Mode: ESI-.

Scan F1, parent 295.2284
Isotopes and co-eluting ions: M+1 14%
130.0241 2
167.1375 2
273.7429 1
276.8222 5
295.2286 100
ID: Ion formula probably C18H31O3-. Retention time: 6.5 min. CE 30.

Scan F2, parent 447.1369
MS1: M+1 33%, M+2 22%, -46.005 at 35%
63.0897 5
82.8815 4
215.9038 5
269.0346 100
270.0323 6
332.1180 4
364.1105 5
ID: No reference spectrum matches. Formula candidates: C25H20FN2O5- (score 0.15, explains 72%). Retention time: 6.5 min. CE 30.

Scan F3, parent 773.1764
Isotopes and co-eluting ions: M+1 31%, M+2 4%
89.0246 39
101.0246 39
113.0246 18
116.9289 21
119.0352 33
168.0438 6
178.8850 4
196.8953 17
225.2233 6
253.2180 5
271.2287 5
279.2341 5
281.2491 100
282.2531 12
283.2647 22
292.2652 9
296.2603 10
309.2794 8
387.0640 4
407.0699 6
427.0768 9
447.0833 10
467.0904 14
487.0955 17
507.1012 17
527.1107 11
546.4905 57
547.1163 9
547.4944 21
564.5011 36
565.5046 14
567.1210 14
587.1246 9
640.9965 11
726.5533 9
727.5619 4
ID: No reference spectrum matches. Formula: undetermined. Retention time: 6.5 min. CE 30.

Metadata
Mass spectrometer: Thermo Orbitrap Exploris 120
Treatment: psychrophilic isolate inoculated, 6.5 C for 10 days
Material: sterilized milk culture
Group: psychrophile
Strain: isolate D73
Method: negative ion mode
Sample metadata: chromatography: Reversed phase; ACQUITY UPLC HSS T3 (150 x 2.1mm,1.8um)
Dataset: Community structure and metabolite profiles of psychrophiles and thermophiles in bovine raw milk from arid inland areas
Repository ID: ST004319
